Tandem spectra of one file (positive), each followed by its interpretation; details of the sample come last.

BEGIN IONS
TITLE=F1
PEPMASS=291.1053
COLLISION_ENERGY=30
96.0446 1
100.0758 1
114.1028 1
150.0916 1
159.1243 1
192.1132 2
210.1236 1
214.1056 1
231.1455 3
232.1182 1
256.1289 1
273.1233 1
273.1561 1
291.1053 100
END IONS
The ion is C10H20NaO8+. This ion alone may not settle the call. Retention time: 448 s.

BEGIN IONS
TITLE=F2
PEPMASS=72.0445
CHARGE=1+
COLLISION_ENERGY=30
54.0342 20 C3H4N+
55.0182 3 C3H3O+
55.0546 4
57.0577 1
72.0445 100 C3H6NO+ (precursor)
END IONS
Likely formula C3H5NO ([M+H]+, ion C3H6NO+). (p = 0.99). Retention time: 448 s.
Chance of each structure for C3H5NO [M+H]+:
1-iminopropan-2-one, CC(=O)C=N, p=0.10
2-iminopropanal, CC(=N)C=O, p=0.07
3-hydroxypropanonitrile, N#CCCO, p=0.06
3-methyloxiran-2-imine, CC1OC1=N, p=0.05
other, p=0.72

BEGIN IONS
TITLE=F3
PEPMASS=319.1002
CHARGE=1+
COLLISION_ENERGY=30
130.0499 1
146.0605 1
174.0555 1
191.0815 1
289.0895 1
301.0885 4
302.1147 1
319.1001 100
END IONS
The ion is C11H20NaO9+. A better scan would help confirm this. Retention time: 448 s.

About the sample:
Organism: Arabidopsis thaliana
Instrument: Thermo Q Exactive HF hybrid Orbitrap
Method: HILIC amide, positive mode
Material: plant tissue
Dataset: Arabidopsis Nit1 knockout metabolomics
